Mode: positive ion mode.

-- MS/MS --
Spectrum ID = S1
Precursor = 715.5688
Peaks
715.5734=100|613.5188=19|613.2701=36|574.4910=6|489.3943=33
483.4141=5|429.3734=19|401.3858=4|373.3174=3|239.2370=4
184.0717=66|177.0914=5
Composition C40H80N2O6P+; not identified further. Eluted at 343 s.

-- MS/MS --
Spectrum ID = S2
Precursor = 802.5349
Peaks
802.5380=100 [C44H78NNaO8P+ (precursor)]|778.5394=6|757.5564=2|756.5510=3|743.4614=11 [C41H69NaO8P+ (loss of C3H9N)]
730.5399=39|619.4691=13|184.0723=8
Tentative composition C44H78NNaO8P+. Class: Glycerophospholipids. Eluted at 343 s.

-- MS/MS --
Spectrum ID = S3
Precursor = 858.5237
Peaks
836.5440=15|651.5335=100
Tentative composition C46H78NNaO10P+. Eluted at 351 s.

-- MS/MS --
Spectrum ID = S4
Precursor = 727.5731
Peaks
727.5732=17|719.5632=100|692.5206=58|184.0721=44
Tentative composition C41H80N2O6P+. Eluted at 338 s.

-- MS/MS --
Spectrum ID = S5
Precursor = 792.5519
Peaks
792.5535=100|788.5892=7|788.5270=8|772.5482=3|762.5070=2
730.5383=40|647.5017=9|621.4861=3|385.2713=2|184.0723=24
Tentative composition C45H79NO8P+. Eluted at 339 s.

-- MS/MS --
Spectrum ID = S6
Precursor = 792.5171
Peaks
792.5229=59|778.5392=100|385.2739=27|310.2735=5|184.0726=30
Tentative composition C44H75NO9P+. Eluted at 328 s.

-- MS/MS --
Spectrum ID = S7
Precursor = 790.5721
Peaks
747.5624=52 [C43H81NaO6P+ (loss of HNCO)]|732.5516=21|729.5885=5|649.5098=100|648.5058=17 [C37H72NNaO4P+]
647.5002=9|605.5405=20|604.5356=5|404.3905=4 [C27H50NO+]|369.3511=13
184.0732=15
Tentatively the lipid PC O-36:4 (C44H82NO7P, [M+Na]+). Another ion of the same compound would help confirm this. Eluted at 359 s.

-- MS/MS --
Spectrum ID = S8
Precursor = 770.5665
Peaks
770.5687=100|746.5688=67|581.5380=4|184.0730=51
Tentative composition C43H81NO8P+. Eluted at 381 s.

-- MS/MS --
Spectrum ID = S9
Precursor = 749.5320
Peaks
749.5297=6 [C40H78O10P+ (precursor)]|738.5099=73|705.5814=40|597.4860=98|577.5181=100 [C37H69O4+]
311.2585=12 [C19H35O3+]|184.0724=8
Tentative composition C40H78O10P+. Eluted at 350 s.

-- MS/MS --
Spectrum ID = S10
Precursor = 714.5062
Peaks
714.5051=55 [C39H73NO8P+ (precursor)]|706.5392=100|573.4874=79 [C37H65O4+]|184.0737=39 [C5H15NO4P+]
Tentative composition C39H73NO8P+. Class: Glycerophospholipids. This scan alone may not settle the call. Eluted at 353 s.

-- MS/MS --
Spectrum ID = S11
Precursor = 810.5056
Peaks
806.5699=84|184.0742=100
Tentative composition C45H74NNaO8P+. Class: Glycerophospholipids. Another ion of the same compound would help confirm this. Eluted at 356 s.

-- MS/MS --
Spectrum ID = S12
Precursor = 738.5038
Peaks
738.5087=99 [C41H73NO8P+ (precursor)]|727.5699=25|719.5668=58|692.5226=39|623.5028=5
597.4876=100 [C39H65O4+]|184.0727=22 [C5H15NO4P+]
Tentative composition C41H73NO8P+. Eluted at 338 s.

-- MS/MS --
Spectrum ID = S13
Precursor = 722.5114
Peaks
722.5101=44 [C41H73NO7P+ (precursor)]|649.5159=100 [C39H72NO4P+•]|581.4902=5|579.5334=50 [C37H71O4+]|364.2609=10 [C18H39NO4P+]
359.2565=18 [C23H35O3+]
Composition C41H73NO7P+; not identified further. Class: Glycerophospholipids. This scan alone may not settle the call. Eluted at 380 s.

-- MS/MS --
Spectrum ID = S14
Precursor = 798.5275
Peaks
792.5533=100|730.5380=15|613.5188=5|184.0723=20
Composition C43H77NO10P+; not identified further. Much of the strong signal is not assigned to this ion. Eluted at 339 s.

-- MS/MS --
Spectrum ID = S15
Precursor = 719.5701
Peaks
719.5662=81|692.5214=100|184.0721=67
Tentative composition C39H80N2O7P+. This scan alone may not settle the call. Eluted at 338 s.

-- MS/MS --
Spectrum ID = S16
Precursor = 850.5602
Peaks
850.5612=100 [C47H81NO10P+ (precursor)]|846.5723=64|832.5826=80|792.5510=12 [C45H79NO8P+ (loss of C2H2O2)]|788.5241=60 [C45H75NO8P+ (loss of C2H6O2)]
651.5350=93|647.4992=77 [C36H72O7P+]|623.5001=7|184.0751=6 [C12H10NO+]
C47H81NO10P+; most likely C47H80NO10P as [M+H]+. No structure assigned. This scan alone may not settle the call. Eluted at 357 s.
Structure candidates for C47H80NO10P [M+H]+, most likely first: 0.44 CCC=CCC=CCC=CCC=CCC=CCC=CCCC(=O)OC(COC(=O)CCCCCCCCCCCCCCCCC)COP(=O)(O)OCCNCC(=O)O; 0.56 other

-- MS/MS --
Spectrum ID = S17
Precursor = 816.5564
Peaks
816.5532=19 [C47H79NO8P+ (precursor)]|804.5535=100|184.0727=50 [C5H15NO4P+]
Tentative composition C47H79NO8P+. Eluted at 331 s.

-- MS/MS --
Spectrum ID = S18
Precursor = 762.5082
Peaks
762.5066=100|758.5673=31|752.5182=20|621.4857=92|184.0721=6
Tentative composition C43H73NO8P+. Eluted at 338 s.

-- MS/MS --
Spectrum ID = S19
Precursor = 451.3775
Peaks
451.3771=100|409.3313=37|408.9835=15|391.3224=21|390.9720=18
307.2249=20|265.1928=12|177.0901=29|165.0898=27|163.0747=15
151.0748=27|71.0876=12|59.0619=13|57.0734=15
Losses from the precursor: C3H6 to 409.3313. Formula: undetermined. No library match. Eluted at 333 s.

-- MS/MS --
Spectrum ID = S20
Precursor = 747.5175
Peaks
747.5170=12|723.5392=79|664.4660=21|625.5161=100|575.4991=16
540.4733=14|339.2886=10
Tentative composition C40H76O10P+. Eluted at 320 s.

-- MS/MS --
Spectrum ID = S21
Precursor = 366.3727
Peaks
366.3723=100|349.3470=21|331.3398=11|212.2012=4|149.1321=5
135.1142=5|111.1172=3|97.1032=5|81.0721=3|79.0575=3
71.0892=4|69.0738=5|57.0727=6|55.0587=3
Tentatively the lipid FA 24:1 amide (C24H47NO, [M+H]+). Eluted at 325 s.

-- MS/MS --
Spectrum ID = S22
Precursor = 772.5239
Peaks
772.5275=85 [C45H75NO7P+ (precursor)]|765.5226=23|631.5087=9 [C43H67O3+]|624.5055=100|623.5027=10
388.2604=13 [C20H39NO4P+]|385.2727=28|383.2583=4
Tentatively the lipid PE O-40:9 (C45H74NO7P, [M+H]+). Eluted at 376 s.

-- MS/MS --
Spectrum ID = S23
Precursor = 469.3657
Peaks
469.3643=100 [C29H50NaO3+ (precursor)]|429.3722=48|411.3652=3 [C29H47O+ (loss of H3NaO2)]|219.1370=2|205.1214=4
191.1071=5 [C12H15O2+]|177.0918=5 [C11H13O2+]|175.1121=2 [C12H15O+]|165.0910=20 [C10H13O2+]|163.1111=4 [C11H15O+]
149.0955=3 [C10H13O+]
C29H50NaO3+; most likely C29H50O3 as [M+Na]+. No structure assigned. Eluted at 325 s.
Structure candidates for C29H50O3 [M+Na]+, most likely first: 0.15 Cc1c(O)c(C)c2c(c1CO)OC(C)(CCCC(C)CCCC(C)CCCC(C)C)CC2; 0.10 13-hydroxy-alpha-tocopherol, Cc1c(C)c2c(c(C)c1O)CCC(C)(CCCC(C)CCCC(C)CCCC(C)CO)O2; 0.09 Tocopherylquinone, CC1=C(C)C(=O)C(CCC(C)(O)CCCC(C)CCCC(C)CCCC(C)C)=C(C)C1=O; 0.07 Cc1c(C)c2c(c(C)c1O)CCC(C)(CCCC(C)CCCC(C)CCCC(C)(C)O)O2; 0.59 other

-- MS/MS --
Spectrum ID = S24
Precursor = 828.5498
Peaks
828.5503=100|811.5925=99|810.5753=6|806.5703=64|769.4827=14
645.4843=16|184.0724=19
Tentative composition C46H80NNaO8P+. This scan alone may not settle the call. Much of the strong signal is not assigned to this ion. Eluted at 369 s.

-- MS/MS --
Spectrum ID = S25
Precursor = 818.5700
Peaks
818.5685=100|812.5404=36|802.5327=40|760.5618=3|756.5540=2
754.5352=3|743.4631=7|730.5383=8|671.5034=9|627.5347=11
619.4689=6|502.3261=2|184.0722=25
Tentative composition C47H81NO8P+. Eluted at 344 s.

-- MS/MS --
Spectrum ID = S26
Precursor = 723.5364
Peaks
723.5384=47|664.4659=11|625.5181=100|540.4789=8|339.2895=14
Composition C39H77N2NaO6P+; not identified further. Eluted at 320 s.

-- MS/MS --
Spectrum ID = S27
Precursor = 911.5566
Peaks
911.5624=17 [C49H84O13P+ (precursor)]|888.5731=15|830.5676=72|806.5707=14|651.5342=15
628.5380=100|627.5347=19 [C41H71O4+]|342.3087=7|341.3042=9 [C21H41O3+]|184.0727=8
Tentatively the lipid PI 40:6 (C49H83O13P, [M+H]+). This scan alone may not settle the call. Eluted at 349 s.

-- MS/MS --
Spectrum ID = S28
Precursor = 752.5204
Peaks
752.5199=100 [C42H75NO8P+ (precursor)]|738.5049=28 [C41H73NO8P+ (loss of CH2)]|727.5727=4|719.5694=10|693.4435=12
692.5219=6|597.4874=35|569.4525=11 [C30H66O7P+]|547.4712=3 [C35H63O4+]|184.0724=2 [C5H15NO4P+]
146.9805=2
Likely the lipid PC 34:5 (C42H74NO8P, [M+H]+). Eluted at 338 s.

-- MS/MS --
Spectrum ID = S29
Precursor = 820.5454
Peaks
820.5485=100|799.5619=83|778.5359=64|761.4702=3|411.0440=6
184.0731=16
Tentative composition C46H79NO9P+. This scan alone may not settle the call. Eluted at 319 s.

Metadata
Organism: Rattus norvegicus
Study design: Rats received bilateral rotator cuff tears of the supraspinatus muscle. Muscle lipidomes were profiled at 0, 10, 30 and 60 days after surgery to follow changes over time.
Preparation in this study: Lipid extraction from supraspinatus muscle.
Health: rotator cuff tear
Time: 60 days after surgery
Material: supraspinatus muscle
Setting: left shoulder
Data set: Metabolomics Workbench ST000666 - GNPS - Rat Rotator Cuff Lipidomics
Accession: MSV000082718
